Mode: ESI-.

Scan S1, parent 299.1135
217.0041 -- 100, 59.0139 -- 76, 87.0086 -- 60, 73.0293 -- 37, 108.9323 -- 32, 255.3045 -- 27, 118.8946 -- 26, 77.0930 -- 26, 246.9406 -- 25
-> Best ion formula, uncertain: C14H19O7-. This scan alone may not settle the call. The spectrum may be mixed. Elutes at 261 s. CE 30.

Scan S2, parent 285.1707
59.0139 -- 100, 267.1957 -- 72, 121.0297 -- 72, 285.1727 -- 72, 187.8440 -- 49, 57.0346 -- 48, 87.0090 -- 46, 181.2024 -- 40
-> Best ion formula, uncertain: C15H25O5-. The spectrum may be mixed. Elutes at 260 s. CE 30.
Peak formulas, by exact mass: m/z 57.0346 C3H5O- | m/z 59.0139 C2H3O2- | m/z 87.0090 C3H3O3- | m/z 121.0297 C7H5O2- | m/z 285.1727 C15H25O5- precursor

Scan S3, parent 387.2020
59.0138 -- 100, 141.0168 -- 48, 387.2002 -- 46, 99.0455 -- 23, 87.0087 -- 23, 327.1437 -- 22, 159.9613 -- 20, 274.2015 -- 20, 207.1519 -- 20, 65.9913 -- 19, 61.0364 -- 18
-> Best ion formula, uncertain: C19H31O8-. The spectrum may be mixed. Elutes at 261 s. CE 30.

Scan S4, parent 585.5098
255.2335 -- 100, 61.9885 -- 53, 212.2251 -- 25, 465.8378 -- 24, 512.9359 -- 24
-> Best ion formula, uncertain: C35H69O6-. Some main peaks are unassigned, so the spectrum may be mixed. The spectrum may be mixed. Elutes at 260 s. CE 30.

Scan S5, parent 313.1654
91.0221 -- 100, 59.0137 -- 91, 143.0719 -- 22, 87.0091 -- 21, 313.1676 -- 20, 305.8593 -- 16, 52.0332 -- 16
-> Best ion formula, uncertain: C16H25O6-. This scan alone may not settle the call. The spectrum may be mixed. Elutes at 260 s. CE 30.
Peak formulas, by exact mass: m/z 59.0137 C2H3O2- | m/z 87.0091 C3H3O3- | m/z 143.0719 C7H11O3- | m/z 313.1676 C16H25O6- precursor

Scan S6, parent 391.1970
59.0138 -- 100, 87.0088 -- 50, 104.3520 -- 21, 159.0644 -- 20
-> Composition C18H31O9-; not identified further. This scan alone may not settle the call. The spectrum may be mixed. Elutes at 262 s. CE 30.
Peak formulas, by exact mass: m/z 59.0138 C2H3O2- | m/z 87.0088 C3H3O3-

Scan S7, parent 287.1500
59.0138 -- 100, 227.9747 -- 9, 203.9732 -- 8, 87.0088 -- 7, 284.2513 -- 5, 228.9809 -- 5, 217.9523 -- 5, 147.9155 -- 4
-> Best ion formula, uncertain: C14H23O6-. The spectrum may be mixed. Elutes at 260 s. CE 30.
Peak formulas, by exact mass: m/z 59.0138 C2H3O2- | m/z 87.0088 C3H3O3-

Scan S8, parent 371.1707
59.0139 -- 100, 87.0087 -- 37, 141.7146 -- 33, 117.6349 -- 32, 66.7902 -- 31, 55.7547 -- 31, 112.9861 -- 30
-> Best ion formula, uncertain: C18H27O8-. Some main peaks are unassigned, so the spectrum may be mixed. The spectrum may be mixed. Elutes at 262 s. CE 30.

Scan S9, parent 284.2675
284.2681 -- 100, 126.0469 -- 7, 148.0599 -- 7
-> Composition C18H35O2-; not identified further. What was isolated is the M+1 isotope of that ion. Elutes at 261 s. CE 30.

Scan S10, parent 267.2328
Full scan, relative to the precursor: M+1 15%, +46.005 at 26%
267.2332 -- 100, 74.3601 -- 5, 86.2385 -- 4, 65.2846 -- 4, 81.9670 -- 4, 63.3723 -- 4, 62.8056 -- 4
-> Composition C17H31O2-; not identified further. This scan alone may not settle the call. Elutes at 261 s. CE 30.

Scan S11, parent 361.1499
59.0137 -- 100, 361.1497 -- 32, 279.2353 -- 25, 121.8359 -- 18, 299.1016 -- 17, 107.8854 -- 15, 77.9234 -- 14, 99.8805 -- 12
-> Best ion formula, uncertain: C16H25O9-. The spectrum may be mixed. Elutes at 262 s. CE 30.

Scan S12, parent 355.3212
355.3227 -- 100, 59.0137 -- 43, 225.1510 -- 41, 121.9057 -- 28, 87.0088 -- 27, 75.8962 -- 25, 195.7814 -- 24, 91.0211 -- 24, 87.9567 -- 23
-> Best ion formula, uncertain: C22H43O3-. The spectrum may be mixed. Elutes at 260 s. CE 30.

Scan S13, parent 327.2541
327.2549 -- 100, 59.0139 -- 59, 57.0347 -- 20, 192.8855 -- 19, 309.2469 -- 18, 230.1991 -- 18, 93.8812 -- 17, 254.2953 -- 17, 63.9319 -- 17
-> Best ion formula, uncertain: C19H35O4-. The spectrum may be mixed. Elutes at 260 s. CE 30.

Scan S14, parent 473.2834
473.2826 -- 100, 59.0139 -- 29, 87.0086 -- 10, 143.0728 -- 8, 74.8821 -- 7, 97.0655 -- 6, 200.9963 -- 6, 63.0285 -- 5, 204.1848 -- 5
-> Unknown. The spectrum may be mixed. Elutes at 260 s. CE 30.

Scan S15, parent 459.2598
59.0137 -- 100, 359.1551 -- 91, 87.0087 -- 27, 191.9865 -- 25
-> Best ion formula, uncertain: C23H39O9-. Another ion of the same compound would help confirm this. The spectrum may be mixed. Elutes at 262 s. CE 30.
Peak formulas, by exact mass: m/z 59.0137 C2H3O2- | m/z 87.0087 C3H3O3-

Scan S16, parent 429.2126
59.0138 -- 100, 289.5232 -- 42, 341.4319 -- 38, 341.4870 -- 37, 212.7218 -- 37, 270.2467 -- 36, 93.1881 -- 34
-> Best ion formula, uncertain: C21H33O9-. This scan alone may not settle the call. Some main peaks are unassigned, so the spectrum may be mixed. The spectrum may be mixed. Elutes at 260 s. CE 30.

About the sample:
Organism or sample type: Caenorhabditis elegans
Instrument: Thermo Orbitrap ID-X Tribrid
Method: negative mode lipidomics, C18
Genotype: osm-8(dr170) mutant
Time: day 1 adult
Material: whole worms (day 1 adults)
Medium: NGM plates with OP50, 51 mM NaCl
Sample metadata: sample source: C.Elegans tissue
Title: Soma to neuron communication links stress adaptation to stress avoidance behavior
